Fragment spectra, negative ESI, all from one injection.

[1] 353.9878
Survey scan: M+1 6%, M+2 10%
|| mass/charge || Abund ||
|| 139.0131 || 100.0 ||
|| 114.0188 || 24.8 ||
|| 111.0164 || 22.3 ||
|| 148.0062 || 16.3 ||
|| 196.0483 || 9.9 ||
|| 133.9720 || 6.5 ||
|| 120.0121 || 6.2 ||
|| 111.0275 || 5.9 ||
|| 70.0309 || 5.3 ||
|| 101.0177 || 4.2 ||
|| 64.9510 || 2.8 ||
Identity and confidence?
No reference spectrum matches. No confident formula. Low-mass fragments fit 114.0188 C4H4NO3-. It comes off at 5.0 min. Collision energy 30.

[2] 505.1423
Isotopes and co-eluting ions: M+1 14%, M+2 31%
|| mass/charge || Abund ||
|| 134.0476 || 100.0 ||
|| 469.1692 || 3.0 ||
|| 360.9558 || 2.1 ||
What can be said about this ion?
Tentatively Rovafovir etalafenamide, CCOC(=O)C(C)NP(=O)(COC1C=C(F)C(n2cnc3c(N)ncnc32)O1)Oc1ccccc1 (C21H24FN6O6P, [M-H]-). A better scan would help confirm this. (p = 0.66). It comes off at 4.9 min. Collision energy 30.
Possible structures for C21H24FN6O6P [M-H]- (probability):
  Rovafovir etalafenamide, CCOC(=O)C(C)NP(=O)(COC1C=C(F)C(n2cnc3c(N)ncnc32)O1)Oc1ccccc1: 0.66
  something else: 0.34

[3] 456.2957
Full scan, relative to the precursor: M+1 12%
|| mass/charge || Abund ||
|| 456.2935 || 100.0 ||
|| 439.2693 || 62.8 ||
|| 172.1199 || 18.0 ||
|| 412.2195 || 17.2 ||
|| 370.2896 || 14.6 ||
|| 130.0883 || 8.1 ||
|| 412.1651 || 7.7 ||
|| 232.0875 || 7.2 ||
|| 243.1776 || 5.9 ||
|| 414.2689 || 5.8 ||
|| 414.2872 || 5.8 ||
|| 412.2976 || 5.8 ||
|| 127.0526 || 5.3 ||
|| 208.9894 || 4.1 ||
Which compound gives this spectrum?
Ion formula probably C20H38N7O5-. A better scan would help confirm this. It comes off at 4.9 min. Collision energy 30.

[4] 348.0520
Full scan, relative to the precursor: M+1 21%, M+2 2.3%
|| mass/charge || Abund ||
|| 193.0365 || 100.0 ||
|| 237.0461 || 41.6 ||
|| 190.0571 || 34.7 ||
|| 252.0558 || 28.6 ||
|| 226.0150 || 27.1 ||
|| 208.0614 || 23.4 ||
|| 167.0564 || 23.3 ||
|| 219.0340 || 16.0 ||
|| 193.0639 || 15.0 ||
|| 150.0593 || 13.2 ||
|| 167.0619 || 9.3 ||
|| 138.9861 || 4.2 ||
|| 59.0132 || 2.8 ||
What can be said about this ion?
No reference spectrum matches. No confident formula. It comes off at 5.3 min. Collision energy 30.

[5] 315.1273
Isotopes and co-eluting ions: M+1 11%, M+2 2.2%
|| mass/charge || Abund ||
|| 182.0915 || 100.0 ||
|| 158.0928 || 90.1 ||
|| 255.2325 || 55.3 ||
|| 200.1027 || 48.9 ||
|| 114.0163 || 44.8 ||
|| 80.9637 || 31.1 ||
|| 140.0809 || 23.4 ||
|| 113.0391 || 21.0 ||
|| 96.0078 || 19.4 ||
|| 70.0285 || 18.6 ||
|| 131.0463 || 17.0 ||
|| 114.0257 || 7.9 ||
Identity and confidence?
Ion formula probably C12H19N4O6-. (p = 0.69). It comes off at 5.2 min. Collision energy 30.
Peak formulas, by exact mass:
  m/z 200.1027 C8H14N3O3- (C4H5NO3 lost)
  m/z 158.0928 C6H12N3O2- (C6H7NO4 lost)
  m/z 131.0463 C4H7N2O3- (C8H12N2O3 lost)
  m/z 113.0391 C9H5-

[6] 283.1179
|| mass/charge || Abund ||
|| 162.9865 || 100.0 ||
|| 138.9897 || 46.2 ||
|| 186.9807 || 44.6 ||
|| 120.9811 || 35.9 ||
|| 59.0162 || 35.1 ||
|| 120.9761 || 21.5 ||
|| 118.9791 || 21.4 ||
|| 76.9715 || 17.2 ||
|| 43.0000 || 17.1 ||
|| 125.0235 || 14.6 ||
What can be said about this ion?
Ion formula probably C14H19O6-. A better scan would help confirm this. Much of the strong signal is not assigned to this ion. The spectrum may be mixed. It comes off at 5.1 min. Collision energy 30.

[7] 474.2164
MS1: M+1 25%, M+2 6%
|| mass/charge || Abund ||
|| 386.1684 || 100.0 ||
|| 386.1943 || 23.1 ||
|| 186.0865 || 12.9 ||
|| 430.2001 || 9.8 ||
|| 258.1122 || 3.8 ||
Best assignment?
Ion formula probably C19H32N5O9-. (p = 0.68). It comes off at 4.9 min. Collision energy 30.
Peak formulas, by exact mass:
  m/z 386.1943 C17H28N3O7- (C2H4N2O2 lost)
  m/z 386.1684 C15H24N5O7- (C4H8O2 lost)

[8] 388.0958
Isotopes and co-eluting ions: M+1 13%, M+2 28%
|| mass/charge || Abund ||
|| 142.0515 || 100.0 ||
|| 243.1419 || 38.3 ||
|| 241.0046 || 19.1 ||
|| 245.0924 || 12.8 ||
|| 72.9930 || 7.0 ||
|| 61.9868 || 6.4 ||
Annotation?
C12H17F3N3O8-; most likely C10H17N3O6 as [M+CF3COO]-. No structure assigned. This ion alone may not settle the call. (p = 0.78). It comes off at 5.3 min. Collision energy 30.
Peak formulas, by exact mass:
  m/z 245.0924 C10H14FN2O4- (C2H3F2NO4 lost)
  m/z 72.9930 C2HO3-

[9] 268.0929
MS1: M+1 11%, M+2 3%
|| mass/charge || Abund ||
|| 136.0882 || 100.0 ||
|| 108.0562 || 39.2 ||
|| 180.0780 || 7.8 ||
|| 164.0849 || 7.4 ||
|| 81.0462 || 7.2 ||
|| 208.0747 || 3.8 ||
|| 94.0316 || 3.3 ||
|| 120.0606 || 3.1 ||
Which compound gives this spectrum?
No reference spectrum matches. Ranked ion formulas (unconfirmed): C11H14N3O5- (score 0.88, explains 76%). Top candidate: [M-H]- of C11H15N3O5. If C11H14N3O5-: fragments: 180.0780 C8H10N3O2-, 136.0882 C7H10N3-, 108.0562 C5H6N3-, 81.0462 C4H5N2-. It comes off at 4.9 min. Collision energy 30.

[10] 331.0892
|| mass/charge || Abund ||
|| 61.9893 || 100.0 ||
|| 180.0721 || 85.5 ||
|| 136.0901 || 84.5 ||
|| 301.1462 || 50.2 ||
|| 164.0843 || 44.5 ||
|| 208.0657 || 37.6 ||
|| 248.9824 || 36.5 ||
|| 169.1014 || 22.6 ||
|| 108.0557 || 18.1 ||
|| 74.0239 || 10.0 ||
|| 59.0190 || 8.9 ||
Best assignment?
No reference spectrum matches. No confident formula. Low-mass fragments fit 108.0557 C5H6N3-, 74.0239 C2H4NO2-. The spectrum may be mixed. It comes off at 5.0 min. Collision energy 30.

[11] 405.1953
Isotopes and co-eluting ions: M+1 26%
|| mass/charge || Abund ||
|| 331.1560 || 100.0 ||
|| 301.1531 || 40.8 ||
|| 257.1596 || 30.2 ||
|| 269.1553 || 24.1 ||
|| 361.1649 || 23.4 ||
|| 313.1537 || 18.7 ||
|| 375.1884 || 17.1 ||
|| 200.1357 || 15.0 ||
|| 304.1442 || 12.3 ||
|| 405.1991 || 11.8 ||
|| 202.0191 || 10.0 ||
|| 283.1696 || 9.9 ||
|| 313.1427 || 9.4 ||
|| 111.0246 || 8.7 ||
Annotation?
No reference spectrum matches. No confident formula. It comes off at 5.0 min. Collision energy 30.

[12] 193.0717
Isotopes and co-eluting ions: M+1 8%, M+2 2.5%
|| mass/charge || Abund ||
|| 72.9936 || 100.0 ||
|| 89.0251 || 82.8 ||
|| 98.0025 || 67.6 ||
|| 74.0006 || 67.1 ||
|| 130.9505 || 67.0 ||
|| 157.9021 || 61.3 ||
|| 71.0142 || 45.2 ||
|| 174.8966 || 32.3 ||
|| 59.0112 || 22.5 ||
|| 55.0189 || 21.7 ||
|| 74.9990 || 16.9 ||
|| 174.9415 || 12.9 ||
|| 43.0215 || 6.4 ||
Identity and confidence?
C7H13O6-; most likely C7H14O6 as [M-H]-. No structure assigned. (p = 0.85). It comes off at 5.1 min. Collision energy 30.
Possible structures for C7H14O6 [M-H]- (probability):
  3-O-Methyl-d-glucose, COC(C(O)C=O)C(O)C(O)CO: 0.19
  2-(hydroxymethyl)-6-methyloxane-2,3,4,5-tetrol, CC1OC(O)(CO)C(O)C(O)C1O: 0.11
  7-deoxy-sedoheptulose, CC(O)C1OC(O)(CO)C(O)C1O: 0.07
  2-(hydroxymethyl)-5-(methoxymethyl)oxolane-2,3,4-triol, COCC1OC(O)(CO)C(O)C1O: 0.04
  2,4,5-trihydroxy-6-methoxyhexanoic acid, COCC(O)C(O)CC(O)C(=O)O: 0.04
  something else: 0.55
Peak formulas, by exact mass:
  m/z 89.0251 C3H5O3- (C4H8O3 lost)
  m/z 72.9936 C2HO3- (C5H12O3 lost)
  m/z 71.0142 C3H3O2- (C4H10O4 lost)
  m/z 55.0189 C3H3O- (C4H10O5 lost)

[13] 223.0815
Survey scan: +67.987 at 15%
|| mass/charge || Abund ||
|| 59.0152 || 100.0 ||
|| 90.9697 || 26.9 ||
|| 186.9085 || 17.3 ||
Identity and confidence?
Ion formula probably C8H15O7-. This ion alone may not settle the call. It comes off at 5.0 min. Collision energy 30.

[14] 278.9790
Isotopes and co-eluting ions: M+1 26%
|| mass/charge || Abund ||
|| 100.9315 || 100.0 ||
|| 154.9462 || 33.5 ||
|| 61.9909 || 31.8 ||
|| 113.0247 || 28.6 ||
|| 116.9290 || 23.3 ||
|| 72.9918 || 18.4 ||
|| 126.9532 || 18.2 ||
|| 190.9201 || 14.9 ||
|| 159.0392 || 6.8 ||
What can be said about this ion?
Likely inorganic or metal-containing ion. A better scan would help confirm this. (p = 0.78). It comes off at 4.9 min. Collision energy 30.

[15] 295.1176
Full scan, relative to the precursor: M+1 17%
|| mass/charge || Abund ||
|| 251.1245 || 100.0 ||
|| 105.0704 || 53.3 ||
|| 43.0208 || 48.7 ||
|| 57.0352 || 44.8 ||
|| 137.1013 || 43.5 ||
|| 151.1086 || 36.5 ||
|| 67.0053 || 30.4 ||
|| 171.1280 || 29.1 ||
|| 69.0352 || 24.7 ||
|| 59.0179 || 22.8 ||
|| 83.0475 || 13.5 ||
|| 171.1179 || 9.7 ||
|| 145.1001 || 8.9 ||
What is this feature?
Ion formula probably C15H19O6-. Much of the strong signal is not assigned to this ion. It comes off at 5.0 min. Collision energy 30.

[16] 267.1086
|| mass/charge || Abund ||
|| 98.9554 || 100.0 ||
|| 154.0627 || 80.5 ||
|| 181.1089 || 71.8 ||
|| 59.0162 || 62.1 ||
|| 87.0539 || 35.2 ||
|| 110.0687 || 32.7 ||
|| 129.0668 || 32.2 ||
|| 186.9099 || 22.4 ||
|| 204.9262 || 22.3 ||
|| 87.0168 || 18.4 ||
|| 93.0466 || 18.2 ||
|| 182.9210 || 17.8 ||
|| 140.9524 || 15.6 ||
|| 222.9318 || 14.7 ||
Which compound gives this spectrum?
Ion formula probably C11H15N4O4-. It comes off at 5.0 min. Collision energy 30.

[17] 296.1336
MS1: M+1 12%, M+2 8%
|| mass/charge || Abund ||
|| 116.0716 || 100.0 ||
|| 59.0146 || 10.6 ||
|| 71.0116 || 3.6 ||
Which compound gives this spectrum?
Ion formula probably C11H22NO8-. (p = 0.66). It comes off at 4.9 min. Collision energy 30.
Peak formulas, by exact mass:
  m/z 116.0716 C5H10NO2- (C6H12O6 lost)
  m/z 59.0146 C2H3O2-

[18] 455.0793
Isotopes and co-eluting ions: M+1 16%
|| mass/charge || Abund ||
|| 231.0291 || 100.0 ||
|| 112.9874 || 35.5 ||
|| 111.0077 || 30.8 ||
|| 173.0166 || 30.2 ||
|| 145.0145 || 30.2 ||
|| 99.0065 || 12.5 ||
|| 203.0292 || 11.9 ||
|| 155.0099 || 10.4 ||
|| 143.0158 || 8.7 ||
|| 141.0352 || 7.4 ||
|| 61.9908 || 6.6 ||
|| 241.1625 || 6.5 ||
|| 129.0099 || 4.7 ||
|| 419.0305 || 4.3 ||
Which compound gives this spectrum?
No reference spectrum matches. No confident formula. Low-mass fragments fit 145.0145 C5H5O5-, 111.0077 C5H3O3-. It comes off at 5.3 min. Collision energy 30.

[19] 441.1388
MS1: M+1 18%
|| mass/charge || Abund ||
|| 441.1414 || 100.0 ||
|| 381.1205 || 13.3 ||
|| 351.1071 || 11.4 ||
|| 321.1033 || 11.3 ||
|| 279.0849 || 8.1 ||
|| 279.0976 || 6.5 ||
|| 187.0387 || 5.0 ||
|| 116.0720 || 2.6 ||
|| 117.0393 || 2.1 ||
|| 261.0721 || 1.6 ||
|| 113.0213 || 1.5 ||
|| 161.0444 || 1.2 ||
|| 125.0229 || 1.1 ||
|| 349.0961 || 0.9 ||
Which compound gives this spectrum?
Ion formula probably C20H25O11-. A better scan would help confirm this. It comes off at 4.9 min. Collision energy 30.

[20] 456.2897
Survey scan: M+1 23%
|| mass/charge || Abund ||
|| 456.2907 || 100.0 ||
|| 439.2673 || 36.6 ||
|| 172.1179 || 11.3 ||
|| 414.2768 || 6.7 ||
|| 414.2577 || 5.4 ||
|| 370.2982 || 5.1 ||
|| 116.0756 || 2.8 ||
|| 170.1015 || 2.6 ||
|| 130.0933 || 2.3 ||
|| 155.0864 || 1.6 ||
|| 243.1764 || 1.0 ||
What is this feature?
Ion formula probably C20H38N7O5-. A better scan would help confirm this. (p = 0.77). It comes off at 5.0 min. Collision energy 30.
Peak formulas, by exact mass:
  m/z 456.2907 C20H38N7O5- (precursor)
  m/z 439.2673 C20H35N6O5- (NH3 lost)
  m/z 414.2577 C18H34N6O5-•
  m/z 155.0864 C12H11-

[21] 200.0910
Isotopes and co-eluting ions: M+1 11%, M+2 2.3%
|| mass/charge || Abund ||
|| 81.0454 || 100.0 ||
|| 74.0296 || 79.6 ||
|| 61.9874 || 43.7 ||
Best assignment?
Ion formula probably C9H14NO4-. A better scan would help confirm this. Much of the strong signal is not assigned to this ion. It comes off at 5.2 min. Collision energy 30.

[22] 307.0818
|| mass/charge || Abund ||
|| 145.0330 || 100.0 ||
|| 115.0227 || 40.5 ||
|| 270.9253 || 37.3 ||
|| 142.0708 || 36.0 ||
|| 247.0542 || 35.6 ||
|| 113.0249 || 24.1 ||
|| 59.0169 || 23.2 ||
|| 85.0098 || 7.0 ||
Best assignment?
Ion formula probably C15H15O7-. Much of the strong signal is not assigned to this ion. It comes off at 5.0 min. Collision energy 30.

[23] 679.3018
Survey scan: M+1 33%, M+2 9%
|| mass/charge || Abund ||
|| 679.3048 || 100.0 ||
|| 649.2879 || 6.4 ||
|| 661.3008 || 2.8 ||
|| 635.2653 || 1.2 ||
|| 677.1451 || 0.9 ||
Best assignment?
C40H43N2O8-; most likely C40H44N2O8 as [M-H]-. No structure assigned. A better scan would help confirm this. (p = 0.72). It comes off at 5.1 min. Collision energy 30.
Possible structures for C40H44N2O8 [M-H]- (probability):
  O=C1CCC2(O)C3Cc4cc(-c5cc6c7c(c5O)OC5C(=O)CCC8(O)C(C6)N(CC6CC6)CCC758)c(O)c5c4C2(CCN3CC2CC2)C1O5: 0.36
  something else: 0.64
Peak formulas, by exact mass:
  m/z 679.3048 C40H43N2O8- (precursor)
  m/z 649.2879 C39H41N2O7- (CH2O lost)
  m/z 635.2653 C39H39O8- (CH4N2 lost)

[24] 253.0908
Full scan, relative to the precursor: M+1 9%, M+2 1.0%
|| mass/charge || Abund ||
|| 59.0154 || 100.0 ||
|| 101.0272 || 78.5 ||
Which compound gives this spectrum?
The ion is C9H17O8-. A better scan would help confirm this. Much of the strong signal is not assigned to this ion. It comes off at 5.2 min. Collision energy 30.

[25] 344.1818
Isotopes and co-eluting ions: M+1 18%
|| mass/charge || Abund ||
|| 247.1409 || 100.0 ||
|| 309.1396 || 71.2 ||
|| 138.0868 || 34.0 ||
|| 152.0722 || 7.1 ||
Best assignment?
The ion is C15H26N3O6-. A better scan would help confirm this. Much of the strong signal is not assigned to this ion. It comes off at 5.2 min. Collision energy 30.

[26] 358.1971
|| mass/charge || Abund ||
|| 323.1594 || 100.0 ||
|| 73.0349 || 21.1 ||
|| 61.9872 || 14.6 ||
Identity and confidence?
The ion is C16H28N3O6-. A better scan would help confirm this. (p = 0.98) The spectrum may be mixed. It comes off at 4.9 min. Collision energy 30.
Peak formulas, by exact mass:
  m/z 323.1594 C16H23N2O5- (H2O + NH3 lost)

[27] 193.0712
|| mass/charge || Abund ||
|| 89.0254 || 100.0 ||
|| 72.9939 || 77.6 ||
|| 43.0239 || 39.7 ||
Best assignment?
The ion is C7H13O6-. A better scan would help confirm this. It comes off at 5.0 min. Collision energy 30.

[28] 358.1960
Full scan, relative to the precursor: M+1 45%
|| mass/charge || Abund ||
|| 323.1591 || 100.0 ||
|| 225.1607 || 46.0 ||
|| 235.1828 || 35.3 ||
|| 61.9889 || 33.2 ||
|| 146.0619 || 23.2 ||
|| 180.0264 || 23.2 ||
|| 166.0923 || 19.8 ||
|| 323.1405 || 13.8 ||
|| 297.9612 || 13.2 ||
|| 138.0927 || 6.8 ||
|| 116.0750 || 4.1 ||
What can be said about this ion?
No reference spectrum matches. No confident formula. Precursor loses H2O + NH3 to 323.1591. Low-mass fragments fit 138.0927 C8H12NO-. It comes off at 4.9 min. Collision energy 30.

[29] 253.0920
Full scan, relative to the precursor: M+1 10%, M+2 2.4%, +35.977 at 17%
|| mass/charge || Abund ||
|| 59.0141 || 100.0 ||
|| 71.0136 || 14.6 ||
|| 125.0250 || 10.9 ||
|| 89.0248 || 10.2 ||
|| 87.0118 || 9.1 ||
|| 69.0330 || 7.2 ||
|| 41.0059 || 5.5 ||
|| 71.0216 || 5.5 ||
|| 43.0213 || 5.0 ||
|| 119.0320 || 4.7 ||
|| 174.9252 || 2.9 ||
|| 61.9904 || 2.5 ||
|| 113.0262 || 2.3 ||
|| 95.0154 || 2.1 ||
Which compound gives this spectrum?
C9H17O8-; most likely C9H18O8 as [M-H]-. No structure assigned. A better scan would help confirm this. (p = 0.78). It comes off at 4.9 min. Collision energy 30.
Possible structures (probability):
  2-(alpha-galactosyl)glycerol, OCC(CO)OC1OC(CO)C(O)C(O)C1O as [M-H]-: 0.34
  Eleutheroside C, CCOC1OC(CO)C(O)C(O)C1O as [M+HCOO]-: 0.05
  something else: 0.61
Peak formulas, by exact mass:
  m/z 125.0250 C6H5O3- (C3H12O5 lost)
  m/z 89.0248 C3H5O3- (C6H12O5 lost)
  m/z 71.0136 C3H3O2- (C6H14O6 lost)
  m/z 59.0141 C2H3O2- (C7H14O6 lost)

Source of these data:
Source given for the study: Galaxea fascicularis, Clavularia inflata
Instrument: ABI Sciex 6600 TripleTOF
Sample metadata: time: 72 h; material: whole coral holobiont; treatment: heat stress (33 °C); method: HILIC, negative mode
Project: Lineage-Specific Thermal Tolerance Mechanisms in Stony and Soft Corals: Insights from Photophysiology and Metabolomics
